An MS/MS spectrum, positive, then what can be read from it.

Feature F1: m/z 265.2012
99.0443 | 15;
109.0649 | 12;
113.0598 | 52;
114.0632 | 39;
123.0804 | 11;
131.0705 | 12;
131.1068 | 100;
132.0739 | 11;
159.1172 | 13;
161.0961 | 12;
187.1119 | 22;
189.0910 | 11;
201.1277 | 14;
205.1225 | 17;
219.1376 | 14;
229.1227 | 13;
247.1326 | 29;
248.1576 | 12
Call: Tentative composition C13H29O5+. Another ion of the same compound would help confirm this. Observed at 355 s.

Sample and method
Source given for the study: environmental samples
Acquired on: Q Exactive
Preparation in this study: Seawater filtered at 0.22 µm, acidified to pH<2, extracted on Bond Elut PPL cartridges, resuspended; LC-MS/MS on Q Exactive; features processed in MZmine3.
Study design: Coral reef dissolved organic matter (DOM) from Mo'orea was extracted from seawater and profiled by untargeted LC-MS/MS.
Method: Q Exactive LC-MS/MS, PPL extract
Material: seawater DOM (PPL extract)
Setting: coral reef, Mo'orea
Study: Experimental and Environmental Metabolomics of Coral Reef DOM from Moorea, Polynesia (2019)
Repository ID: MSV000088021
